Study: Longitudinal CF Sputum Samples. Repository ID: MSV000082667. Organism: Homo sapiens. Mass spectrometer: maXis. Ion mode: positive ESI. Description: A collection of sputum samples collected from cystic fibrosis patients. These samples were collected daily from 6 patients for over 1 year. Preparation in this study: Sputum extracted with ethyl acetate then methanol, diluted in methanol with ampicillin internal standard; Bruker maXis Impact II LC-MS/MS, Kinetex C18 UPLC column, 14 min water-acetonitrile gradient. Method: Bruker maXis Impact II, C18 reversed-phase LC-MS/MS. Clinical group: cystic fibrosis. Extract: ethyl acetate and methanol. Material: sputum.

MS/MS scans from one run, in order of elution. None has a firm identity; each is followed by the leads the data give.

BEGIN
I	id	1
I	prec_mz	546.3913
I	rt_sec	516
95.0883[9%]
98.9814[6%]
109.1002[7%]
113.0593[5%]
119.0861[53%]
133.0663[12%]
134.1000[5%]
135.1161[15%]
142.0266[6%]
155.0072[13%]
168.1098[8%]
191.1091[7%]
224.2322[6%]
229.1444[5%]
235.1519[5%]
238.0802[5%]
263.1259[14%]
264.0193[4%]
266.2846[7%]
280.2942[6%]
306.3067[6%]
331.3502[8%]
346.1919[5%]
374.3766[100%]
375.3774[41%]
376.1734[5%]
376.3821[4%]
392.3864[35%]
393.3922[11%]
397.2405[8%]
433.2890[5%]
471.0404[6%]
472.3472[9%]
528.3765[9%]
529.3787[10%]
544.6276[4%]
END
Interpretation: Fragments with one fitting formula: 135.1161 C10H15+, 119.0861 C9H11+, 109.1002 C8H13+.

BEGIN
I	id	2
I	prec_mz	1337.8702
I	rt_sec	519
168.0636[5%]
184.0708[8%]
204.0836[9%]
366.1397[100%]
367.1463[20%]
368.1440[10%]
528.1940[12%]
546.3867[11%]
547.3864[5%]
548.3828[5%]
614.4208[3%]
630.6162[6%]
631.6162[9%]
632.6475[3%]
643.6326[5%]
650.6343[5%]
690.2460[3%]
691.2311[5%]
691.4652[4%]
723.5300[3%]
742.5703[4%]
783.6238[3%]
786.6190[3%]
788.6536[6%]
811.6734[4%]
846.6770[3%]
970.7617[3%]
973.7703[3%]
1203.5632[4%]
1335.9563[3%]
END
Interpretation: Best ion formula, uncertain: C68H125N2O23+. This scan alone may not settle the call.
Annotated peaks: m/z 366.1397 C14H24NO10+ | m/z 367.1463 C29H19+
Possible structures for C68H124N2O23 [M+H]+ (probability): Gb4Cer d18:1/24:1, CCCCCCCCC=CCCCCCCCCCCCCCC(=O)NC(COC1OC(CO)C(OC2OC(CO)C(OC3OC(CO)C(O)C(OC4OC(CO)C(O)C(O)C4NC(C)=O)C3O)C(O)C2O)C(O)C1O)C(O)C=CCCCCCCCCCCCCC (0.09) | GA1 d18:1/24:1, CCCCCCCCC=CCCCCCCCCCCCCCC(=O)NC(COC1OC(CO)C(OC2OC(CO)C(OC3OC(CO)C(O)C(OC4OC(CO)C(O)C(O)C4O)C3NC(C)=O)C(O)C2O)C(O)C1O)C(O)C=CCCCCCCCCCCCCC (0.08) | GA1 d20:0/22:2, CCCCCC=CCC=CCCCCCCCCCCCC(=O)NC(COC1OC(CO)C(OC2OC(CO)C(OC3OC(CO)C(O)C(OC4OC(CO)C(O)C(O)C4O)C3NC(C)=O)C(O)C2O)C(O)C1O)C(O)CCCCCCCCCCCCCCCCC (0.06) | iGb4Cer d18:1/24:1, CCCCCCCCC=CCCCCCCCCCCCCCC(=O)NC(COC1OC(CO)C(OC2OC(CO)C(O)C(OC3OC(CO)C(O)C(OC4OC(CO)C(O)C(O)C4NC(C)=O)C3O)C2O)C(O)C1O)C(O)C=CCCCCCCCCCCCCC (0.04) | CCCCCCCCC=CCCCCCCCCCCCCCC(=O)NC(COC1OC(CO)C(OC2OC(CO)C(O)C(OC3OC(CO)C(OC4OC(CO)C(O)C(O)C4O)C(O)C3NC(C)=O)C2O)C(O)C1O)C(O)C=CCCCCCCCCCCCCC (0.04) | none of these (0.69)

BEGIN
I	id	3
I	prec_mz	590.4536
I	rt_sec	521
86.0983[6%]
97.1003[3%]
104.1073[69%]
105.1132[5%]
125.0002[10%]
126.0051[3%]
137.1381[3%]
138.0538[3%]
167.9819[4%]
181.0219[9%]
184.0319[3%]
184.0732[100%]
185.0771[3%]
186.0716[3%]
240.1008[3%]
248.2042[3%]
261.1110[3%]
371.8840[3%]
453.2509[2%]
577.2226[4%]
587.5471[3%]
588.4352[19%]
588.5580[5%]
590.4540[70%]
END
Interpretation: Tentatively the lipid LPC O-24:2 (C32H64NO6P, [M+H]+).
Annotated peaks: m/z 104.1073 C5H14NO+ | m/z 125.0002 C2H6O4P+ | m/z 590.4540 C32H65NO6P+ precursor

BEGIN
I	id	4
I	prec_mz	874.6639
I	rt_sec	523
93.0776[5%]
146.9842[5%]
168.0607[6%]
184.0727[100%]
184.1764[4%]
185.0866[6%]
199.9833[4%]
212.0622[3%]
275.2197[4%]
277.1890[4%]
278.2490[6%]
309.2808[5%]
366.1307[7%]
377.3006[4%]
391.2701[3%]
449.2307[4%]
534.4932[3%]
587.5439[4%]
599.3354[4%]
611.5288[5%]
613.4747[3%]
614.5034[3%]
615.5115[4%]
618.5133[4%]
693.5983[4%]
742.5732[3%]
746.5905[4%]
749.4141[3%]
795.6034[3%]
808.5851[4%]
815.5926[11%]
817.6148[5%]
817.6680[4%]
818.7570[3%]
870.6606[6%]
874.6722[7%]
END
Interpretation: Likely the lipid PC O-44:7 (C52H92NO7P, [M+H]+).
Annotated peaks: m/z 146.9842 C4H4O4P+ | m/z 275.2197 C15H31O4+ | m/z 615.5115 C36H72O5P+ | m/z 815.5926 C49H84O7P+ | m/z 874.6722 C52H93NO7P+ precursor

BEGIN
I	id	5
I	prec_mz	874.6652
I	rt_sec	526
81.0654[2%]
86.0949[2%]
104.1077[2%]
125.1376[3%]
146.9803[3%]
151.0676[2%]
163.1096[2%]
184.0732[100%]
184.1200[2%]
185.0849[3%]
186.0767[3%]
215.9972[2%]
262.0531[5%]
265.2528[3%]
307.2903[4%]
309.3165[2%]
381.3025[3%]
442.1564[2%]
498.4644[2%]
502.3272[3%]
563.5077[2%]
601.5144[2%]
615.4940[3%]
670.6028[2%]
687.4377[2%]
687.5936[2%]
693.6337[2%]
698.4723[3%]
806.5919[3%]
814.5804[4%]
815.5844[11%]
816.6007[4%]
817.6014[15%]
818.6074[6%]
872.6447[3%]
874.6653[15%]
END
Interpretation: Tentatively the lipid PC O-44:7 (C52H92NO7P, [M+H]+). This scan alone may not settle the call.

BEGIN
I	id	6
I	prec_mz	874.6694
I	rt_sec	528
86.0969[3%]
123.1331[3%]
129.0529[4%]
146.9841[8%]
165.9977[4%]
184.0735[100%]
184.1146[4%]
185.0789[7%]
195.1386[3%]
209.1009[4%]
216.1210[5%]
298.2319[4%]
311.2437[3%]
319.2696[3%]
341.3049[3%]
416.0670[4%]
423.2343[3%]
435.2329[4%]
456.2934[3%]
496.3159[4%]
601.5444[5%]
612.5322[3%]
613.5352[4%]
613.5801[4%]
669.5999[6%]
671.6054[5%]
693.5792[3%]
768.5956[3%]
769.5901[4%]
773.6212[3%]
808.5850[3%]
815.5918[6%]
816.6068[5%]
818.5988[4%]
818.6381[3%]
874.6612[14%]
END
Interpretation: Likely formula C52H92NO7P ([M+H]+, ion C52H93NO7P+). This scan alone may not settle the call.
Annotated peaks: m/z 146.9841 C4H4O4P+ | m/z 496.3159 C27H47NO5P+ | m/z 815.5918 C49H84O7P+ | m/z 874.6612 C52H93NO7P+ precursor

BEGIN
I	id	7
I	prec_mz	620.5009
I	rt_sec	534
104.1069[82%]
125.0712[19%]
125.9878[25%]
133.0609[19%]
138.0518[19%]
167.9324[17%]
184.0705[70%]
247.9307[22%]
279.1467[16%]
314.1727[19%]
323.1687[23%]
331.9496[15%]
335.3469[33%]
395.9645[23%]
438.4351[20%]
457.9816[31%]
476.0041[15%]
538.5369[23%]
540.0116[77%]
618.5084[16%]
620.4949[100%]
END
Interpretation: Fragments with one fitting formula: 125.0712 C6H9N2O+, 104.1069 C5H14NO+. Commonly read as 104.1069 (choline), though other structures fit.

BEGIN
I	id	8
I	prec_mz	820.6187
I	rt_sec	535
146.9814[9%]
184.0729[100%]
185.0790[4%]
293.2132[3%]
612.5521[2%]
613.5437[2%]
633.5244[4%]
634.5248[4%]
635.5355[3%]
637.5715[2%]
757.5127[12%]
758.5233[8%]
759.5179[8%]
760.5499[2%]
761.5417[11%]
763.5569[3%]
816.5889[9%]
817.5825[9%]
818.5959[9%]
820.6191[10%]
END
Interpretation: Likely the lipid PC O-40:6 (C48H86NO7P, [M+H]+). This scan alone may not settle the call.

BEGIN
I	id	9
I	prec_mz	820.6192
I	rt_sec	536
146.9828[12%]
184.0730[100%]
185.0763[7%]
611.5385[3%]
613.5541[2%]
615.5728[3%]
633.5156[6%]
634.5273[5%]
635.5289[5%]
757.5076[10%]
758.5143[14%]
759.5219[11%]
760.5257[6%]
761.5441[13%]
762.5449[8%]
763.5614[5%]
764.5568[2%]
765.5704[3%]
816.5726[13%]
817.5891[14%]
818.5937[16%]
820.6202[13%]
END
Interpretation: Likely formula C48H86NO7P ([M+H]+, ion C48H87NO7P+). Class: Glycerophospholipids. This scan alone may not settle the call.
Annotated peaks: m/z 761.5441 C45H78O7P+ | m/z 762.5449 C44H77NO7P+ | m/z 763.5614 C45H80O7P+ | m/z 820.6202 C48H87NO7P+ precursor

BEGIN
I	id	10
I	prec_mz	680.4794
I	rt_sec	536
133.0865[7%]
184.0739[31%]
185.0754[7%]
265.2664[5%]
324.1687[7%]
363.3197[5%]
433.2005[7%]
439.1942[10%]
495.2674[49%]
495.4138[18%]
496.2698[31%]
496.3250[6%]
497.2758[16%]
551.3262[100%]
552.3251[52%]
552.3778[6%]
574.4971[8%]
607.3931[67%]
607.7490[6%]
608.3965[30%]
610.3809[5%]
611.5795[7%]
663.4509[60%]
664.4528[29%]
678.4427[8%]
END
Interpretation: Best ion formula, uncertain: C42H67NO4P+. Class: Organic phosphoric acids and derivatives.
Annotated peaks: m/z 495.2674 C30H40O4P+ | m/z 496.2698 C30H41O4P+• | m/z 551.3262 C34H48O4P+ | m/z 552.3251 C33H47NO4P+ | m/z 574.4971 C40H64NO+ | m/z 607.3931 C38H56O4P+ | m/z 663.4509 C42H64O4P+

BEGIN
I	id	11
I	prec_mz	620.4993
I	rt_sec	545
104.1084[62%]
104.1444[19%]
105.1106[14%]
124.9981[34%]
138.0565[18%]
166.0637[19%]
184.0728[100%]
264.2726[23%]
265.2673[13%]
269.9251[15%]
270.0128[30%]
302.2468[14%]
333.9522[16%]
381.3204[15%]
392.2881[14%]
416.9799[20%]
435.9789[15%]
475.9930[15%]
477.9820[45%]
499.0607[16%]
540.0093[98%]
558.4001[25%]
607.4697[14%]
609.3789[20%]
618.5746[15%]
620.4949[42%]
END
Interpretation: Tentatively the lipid LPC O-26:1 (C34H70NO6P, [M+H]+). Some main peaks are unassigned, so the spectrum may be mixed.

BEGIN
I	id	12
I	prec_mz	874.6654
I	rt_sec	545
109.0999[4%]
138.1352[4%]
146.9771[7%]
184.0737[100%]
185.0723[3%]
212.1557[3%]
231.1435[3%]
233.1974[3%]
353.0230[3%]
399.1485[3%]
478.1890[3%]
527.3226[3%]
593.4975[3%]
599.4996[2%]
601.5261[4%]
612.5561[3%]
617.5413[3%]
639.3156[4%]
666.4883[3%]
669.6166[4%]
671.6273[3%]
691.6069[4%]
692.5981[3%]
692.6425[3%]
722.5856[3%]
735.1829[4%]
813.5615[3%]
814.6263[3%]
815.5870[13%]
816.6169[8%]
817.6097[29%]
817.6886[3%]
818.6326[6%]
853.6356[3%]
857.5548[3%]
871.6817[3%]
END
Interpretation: Likely the lipid PC O-44:7 (C52H92NO7P, [M+H]+).
Annotated peaks: m/z 669.6166 C45H81O3+ | m/z 817.6097 C49H86O7P+

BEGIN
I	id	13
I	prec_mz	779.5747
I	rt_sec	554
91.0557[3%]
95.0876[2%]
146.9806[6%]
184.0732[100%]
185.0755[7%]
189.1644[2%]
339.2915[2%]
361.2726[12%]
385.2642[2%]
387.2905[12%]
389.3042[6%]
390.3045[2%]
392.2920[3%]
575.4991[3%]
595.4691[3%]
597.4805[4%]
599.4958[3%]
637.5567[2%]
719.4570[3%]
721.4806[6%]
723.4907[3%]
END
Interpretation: Best ion formula, uncertain: C45H81NO7P+.

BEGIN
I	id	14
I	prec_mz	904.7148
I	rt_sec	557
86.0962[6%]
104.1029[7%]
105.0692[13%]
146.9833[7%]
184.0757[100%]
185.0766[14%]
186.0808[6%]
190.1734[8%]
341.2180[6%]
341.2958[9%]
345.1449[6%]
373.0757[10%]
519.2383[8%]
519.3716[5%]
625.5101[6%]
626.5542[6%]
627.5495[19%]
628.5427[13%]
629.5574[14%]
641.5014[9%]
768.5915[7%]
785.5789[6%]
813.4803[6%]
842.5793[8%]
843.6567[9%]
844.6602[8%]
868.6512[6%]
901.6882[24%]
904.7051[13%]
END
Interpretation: Tentatively the lipid PC O-46:6 (C54H98NO7P, [M+H]+).
Annotated peaks: m/z 86.0962 C5H12N+ | m/z 105.0692 C8H9+ | m/z 146.9833 C4H4O4P+ | m/z 345.1449 C16H26O6P+ | m/z 628.5427 C37H75NO4P+ | m/z 641.5014 C41H70O3P+ | m/z 768.5915 C44H83NO7P+ | m/z 843.6567 C52H92O6P+ | m/z 844.6602 C51H91NO6P+ | m/z 904.7051 C54H99NO7P+ precursor

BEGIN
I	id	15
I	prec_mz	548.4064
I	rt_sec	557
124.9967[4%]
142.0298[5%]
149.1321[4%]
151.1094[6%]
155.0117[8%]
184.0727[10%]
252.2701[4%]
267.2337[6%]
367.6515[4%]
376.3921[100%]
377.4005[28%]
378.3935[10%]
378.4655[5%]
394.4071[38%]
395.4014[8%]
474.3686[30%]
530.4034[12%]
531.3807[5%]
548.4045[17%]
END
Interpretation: Likely the lipid LPE O-24:2 (C29H58NO6P, [M+H]+).
Annotated peaks: m/z 149.1321 C11H17+ | m/z 376.3921 C26H50N+ | m/z 474.3686 C26H53NO4P+ | m/z 531.3807 C29H56O6P+ | m/z 548.4045 C29H59NO6P+ precursor

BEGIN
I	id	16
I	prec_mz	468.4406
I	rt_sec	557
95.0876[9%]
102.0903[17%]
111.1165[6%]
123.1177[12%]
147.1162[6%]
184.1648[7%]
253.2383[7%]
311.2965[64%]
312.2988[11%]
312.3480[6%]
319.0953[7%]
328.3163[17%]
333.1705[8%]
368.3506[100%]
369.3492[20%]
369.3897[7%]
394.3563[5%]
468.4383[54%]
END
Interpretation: Tentatively CCCCCCCCCCCCCCCCCC(=O)OCCN1C(C)(C)CC(O)CC1(C)C or a related isomer (C29H57NO3, [M+H]+). Class: Fatty Acyls. This scan alone may not settle the call.
Annotated peaks: m/z 102.0903 C5H12NO+ | m/z 111.1165 C8H15+ | m/z 147.1162 C11H15+ | m/z 368.3506 C23H46NO2+ | m/z 369.3492 C27H45+ | m/z 468.4383 C29H58NO3+ precursor
Possible structures for C29H57NO3 [M+H]+ (probability): CCCCCCCCCCCCCCCCCC(=O)OCCN1C(C)(C)CC(O)CC1(C)C (0.69) | none of these (0.31)
